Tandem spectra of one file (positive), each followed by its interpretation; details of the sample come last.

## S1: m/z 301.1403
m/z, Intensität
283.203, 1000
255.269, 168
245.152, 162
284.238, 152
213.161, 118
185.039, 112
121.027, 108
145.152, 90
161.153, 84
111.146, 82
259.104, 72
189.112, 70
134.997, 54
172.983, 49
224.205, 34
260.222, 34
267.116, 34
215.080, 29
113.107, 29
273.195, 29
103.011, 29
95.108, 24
Composition C16H22NaO4+; not identified further. This ion alone may not settle the call. Some main peaks are unassigned, so the spectrum may be mixed. RT = 1629 s

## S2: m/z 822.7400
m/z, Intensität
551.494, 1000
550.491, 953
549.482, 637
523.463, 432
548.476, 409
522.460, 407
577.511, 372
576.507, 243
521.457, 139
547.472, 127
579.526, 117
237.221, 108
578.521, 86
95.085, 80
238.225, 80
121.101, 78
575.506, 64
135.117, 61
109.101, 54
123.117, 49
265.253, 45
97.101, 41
By mass alone: 135.117 C10H15+, 121.101 C9H13+, 109.101 C8H13+, 95.085 C7H11+. Formula: undetermined. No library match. RT = 1637 s

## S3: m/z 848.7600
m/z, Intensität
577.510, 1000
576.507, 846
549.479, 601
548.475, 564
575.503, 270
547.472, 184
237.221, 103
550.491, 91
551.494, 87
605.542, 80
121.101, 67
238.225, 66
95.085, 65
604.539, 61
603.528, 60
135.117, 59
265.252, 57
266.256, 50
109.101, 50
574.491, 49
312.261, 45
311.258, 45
Tentative composition C53H100NO6+. The selected precursor is its M+2 isotope peak. RT = 1637 s

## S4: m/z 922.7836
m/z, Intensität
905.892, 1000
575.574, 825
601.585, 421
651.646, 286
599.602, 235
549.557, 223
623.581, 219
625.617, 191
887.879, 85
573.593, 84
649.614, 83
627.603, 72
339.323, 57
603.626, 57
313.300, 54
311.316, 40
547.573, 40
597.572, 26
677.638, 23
Tentative composition C59H104NO6+. RT = 1639 s

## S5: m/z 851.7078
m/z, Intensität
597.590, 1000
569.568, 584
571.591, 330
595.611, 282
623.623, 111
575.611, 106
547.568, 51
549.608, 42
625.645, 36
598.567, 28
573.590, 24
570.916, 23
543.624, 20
Composition C53H96NaO6+; not identified further. This scan alone may not settle the call. RT = 1641 s

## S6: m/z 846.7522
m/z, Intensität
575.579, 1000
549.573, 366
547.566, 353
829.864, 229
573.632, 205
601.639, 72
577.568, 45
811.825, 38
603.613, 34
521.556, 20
Tentative composition C53H100NO6+. This scan alone may not settle the call. RT = 1643 s

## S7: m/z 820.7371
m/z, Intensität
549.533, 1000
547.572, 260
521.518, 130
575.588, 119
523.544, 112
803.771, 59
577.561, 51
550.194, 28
Tentative composition C51H98NO6+. RT = 1643 s

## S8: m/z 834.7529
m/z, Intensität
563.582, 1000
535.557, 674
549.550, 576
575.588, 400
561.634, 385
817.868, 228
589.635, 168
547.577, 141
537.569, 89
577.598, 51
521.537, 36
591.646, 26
Composition C52H100NO6+; not identified further. This scan alone may not settle the call. RT = 1649 s

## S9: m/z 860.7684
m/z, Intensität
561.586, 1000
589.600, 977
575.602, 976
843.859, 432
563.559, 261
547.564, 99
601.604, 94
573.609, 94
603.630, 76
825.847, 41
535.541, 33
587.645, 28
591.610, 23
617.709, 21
Tentative composition C54H102NO6+. This scan alone may not settle the call. RT = 1650 s

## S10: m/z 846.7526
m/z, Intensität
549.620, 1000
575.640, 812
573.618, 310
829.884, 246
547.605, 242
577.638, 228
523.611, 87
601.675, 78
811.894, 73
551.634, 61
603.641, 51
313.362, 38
Tentative composition C53H100NO6+. RT = 1652 s

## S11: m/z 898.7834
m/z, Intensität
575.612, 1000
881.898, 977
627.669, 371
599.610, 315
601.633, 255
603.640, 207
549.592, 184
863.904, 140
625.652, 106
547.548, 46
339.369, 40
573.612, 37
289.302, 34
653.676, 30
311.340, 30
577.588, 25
Tentative composition C57H104NO6+. RT = 1654 s

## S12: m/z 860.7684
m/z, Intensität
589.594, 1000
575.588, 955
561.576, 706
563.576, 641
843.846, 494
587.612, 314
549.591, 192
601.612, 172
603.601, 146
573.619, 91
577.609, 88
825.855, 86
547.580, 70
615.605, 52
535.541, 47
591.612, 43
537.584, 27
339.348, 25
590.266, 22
Tentative composition C54H102NO6+. RT = 1658 s

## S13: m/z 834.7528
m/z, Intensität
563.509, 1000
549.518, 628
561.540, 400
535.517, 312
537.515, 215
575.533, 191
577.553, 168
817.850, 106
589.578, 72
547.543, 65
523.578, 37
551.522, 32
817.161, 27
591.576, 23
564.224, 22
Composition C52H100NO6+; not identified further. This scan alone may not settle the call. RT = 1658 s

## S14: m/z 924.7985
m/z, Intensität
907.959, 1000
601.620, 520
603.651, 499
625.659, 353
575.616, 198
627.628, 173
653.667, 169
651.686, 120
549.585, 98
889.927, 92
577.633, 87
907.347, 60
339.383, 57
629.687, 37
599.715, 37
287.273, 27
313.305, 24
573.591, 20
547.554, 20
Tentative composition C59H106NO6+. RT = 1660 s

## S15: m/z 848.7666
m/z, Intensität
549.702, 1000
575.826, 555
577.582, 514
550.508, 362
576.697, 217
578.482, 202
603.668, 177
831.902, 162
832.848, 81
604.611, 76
Tentative composition C53H102NO6+. This scan alone may not settle the call. RT = 1661 s

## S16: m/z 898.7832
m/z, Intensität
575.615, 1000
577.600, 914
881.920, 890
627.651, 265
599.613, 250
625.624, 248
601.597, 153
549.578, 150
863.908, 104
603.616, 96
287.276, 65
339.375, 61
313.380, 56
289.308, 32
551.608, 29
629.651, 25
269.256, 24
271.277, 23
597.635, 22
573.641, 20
Tentative composition C57H104NO6+. RT = 1663 s

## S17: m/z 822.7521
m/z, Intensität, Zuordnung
549.585, 1000, 
523.546, 409, C35H71O2+
577.567, 372, 
551.479, 316, 
805.750, 78, 
550.328, 27, 
Tentative composition C51H100NO6+. This scan alone may not settle the call. Confidence 0.69. RT = 1663 s

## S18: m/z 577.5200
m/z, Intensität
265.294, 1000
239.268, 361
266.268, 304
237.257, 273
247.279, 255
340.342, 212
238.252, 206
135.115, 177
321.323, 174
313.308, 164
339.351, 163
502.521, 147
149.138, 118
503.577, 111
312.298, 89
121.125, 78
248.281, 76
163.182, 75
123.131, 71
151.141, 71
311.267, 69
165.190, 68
Composition C37H69O4+; not identified further. This scan alone may not settle the call. Some main peaks are unassigned, so the spectrum may be mixed. RT = 1665 s

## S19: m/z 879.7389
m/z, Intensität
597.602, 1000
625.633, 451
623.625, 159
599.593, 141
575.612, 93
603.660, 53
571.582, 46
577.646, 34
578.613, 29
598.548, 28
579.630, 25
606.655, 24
Composition C55H100NaO6+; not identified further. This scan alone may not settle the call. RT = 1668 s

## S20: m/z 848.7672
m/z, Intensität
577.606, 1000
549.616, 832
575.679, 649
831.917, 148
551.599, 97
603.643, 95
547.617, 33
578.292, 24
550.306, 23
Tentative composition C53H102NO6+. This scan alone may not settle the call. RT = 1669 s

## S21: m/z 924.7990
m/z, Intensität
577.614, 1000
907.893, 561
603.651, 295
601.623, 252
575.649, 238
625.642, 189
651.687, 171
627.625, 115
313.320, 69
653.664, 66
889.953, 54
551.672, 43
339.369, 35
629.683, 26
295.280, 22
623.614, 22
Tentative composition C59H106NO6+. RT = 1669 s

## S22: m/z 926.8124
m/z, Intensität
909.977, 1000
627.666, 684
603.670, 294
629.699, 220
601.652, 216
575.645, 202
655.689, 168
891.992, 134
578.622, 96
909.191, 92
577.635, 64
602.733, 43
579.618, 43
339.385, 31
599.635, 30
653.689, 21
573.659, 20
Tentative composition C59H108NO6+. This scan alone may not settle the call. RT = 1673 s

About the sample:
Source: Homo sapiens
Acquired on: LTQ Orbitrap Velos
Study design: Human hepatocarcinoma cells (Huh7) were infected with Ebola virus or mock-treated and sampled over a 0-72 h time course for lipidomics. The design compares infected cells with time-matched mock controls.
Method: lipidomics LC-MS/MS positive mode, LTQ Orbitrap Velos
Extract: chloroform/methanol lipid phase (MPLEx)
Material: hepatocarcinoma cell line cells
Time: 0 h
Treatment: mock infection (no virus)
Title: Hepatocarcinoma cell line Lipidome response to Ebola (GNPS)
Keywords: omics, lipidomics, Ebola
